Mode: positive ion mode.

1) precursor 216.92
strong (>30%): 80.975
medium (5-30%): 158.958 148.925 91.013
Likely inorganic or metal-containing ion. Observed at 1.8 min.

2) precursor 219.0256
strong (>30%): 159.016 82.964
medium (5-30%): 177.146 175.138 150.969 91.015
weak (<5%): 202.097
Likely inorganic or metal-containing ion. This scan alone may not settle the call. Observed at 1.9 min.

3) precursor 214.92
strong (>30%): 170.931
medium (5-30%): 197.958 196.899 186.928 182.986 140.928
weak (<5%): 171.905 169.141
Likely inorganic or metal-containing ion. Observed at 1.7 min.

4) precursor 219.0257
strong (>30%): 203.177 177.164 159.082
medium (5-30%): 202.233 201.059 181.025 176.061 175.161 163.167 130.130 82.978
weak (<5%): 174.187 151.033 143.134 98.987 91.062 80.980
Likely inorganic or metal-containing ion. This scan alone may not settle the call. Observed at 1.9 min.

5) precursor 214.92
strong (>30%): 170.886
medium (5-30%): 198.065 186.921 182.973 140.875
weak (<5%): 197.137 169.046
Likely inorganic or metal-containing ion. This scan alone may not settle the call. Observed at 1.7 min.

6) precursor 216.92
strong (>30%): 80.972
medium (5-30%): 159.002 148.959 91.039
Likely inorganic or metal-containing ion. Observed at 1.8 min.

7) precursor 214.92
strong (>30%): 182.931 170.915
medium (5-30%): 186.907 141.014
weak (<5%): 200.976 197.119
Likely inorganic or metal-containing ion. This scan alone may not settle the call. Observed at 1.6 min.

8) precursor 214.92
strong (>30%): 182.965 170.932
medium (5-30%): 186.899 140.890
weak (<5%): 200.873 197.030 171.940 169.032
Likely inorganic or metal-containing ion. Observed at 1.6 min.

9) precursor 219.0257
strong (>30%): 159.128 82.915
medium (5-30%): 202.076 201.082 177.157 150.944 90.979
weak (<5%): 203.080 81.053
Likely inorganic or metal-containing ion. This scan alone may not settle the call. Observed at 1.9 min.

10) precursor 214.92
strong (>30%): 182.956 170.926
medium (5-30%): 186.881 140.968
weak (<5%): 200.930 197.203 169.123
Likely inorganic or metal-containing ion. This scan alone may not settle the call. Observed at 1.7 min.

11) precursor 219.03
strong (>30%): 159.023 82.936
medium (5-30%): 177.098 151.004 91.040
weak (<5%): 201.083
Likely inorganic or metal-containing ion. This scan alone may not settle the call. Observed at 1.8 min.

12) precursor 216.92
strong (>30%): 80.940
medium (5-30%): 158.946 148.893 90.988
Likely inorganic or metal-containing ion. Observed at 1.8 min.

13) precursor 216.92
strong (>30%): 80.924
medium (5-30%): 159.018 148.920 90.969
Likely inorganic or metal-containing ion. Observed at 1.8 min.

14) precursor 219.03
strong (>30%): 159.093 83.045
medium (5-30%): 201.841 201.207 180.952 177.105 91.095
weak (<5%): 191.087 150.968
Likely inorganic or metal-containing ion. This scan alone may not settle the call. Observed at 1.9 min.

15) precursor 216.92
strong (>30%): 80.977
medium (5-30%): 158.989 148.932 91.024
Likely inorganic or metal-containing ion. Observed at 1.8 min.

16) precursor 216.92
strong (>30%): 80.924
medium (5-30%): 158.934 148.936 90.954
Likely inorganic or metal-containing ion. Observed at 1.8 min.

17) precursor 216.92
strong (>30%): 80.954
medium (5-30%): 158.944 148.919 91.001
Likely inorganic or metal-containing ion. This scan alone may not settle the call. Observed at 1.8 min.

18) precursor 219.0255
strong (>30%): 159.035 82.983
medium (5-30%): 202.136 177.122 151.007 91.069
Likely inorganic or metal-containing ion. This scan alone may not settle the call. Observed at 1.9 min.

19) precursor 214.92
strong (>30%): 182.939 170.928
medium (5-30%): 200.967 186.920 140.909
Likely inorganic or metal-containing ion. This scan alone may not settle the call. Observed at 1.6 min.

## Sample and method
Sample origin: Homo sapiens
Instrument: LTQ Orbitrap Velos (Thermo Scientific)
Preparation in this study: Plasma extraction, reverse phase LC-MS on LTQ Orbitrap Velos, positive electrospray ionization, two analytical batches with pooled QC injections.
Material: maternal plasma
Project: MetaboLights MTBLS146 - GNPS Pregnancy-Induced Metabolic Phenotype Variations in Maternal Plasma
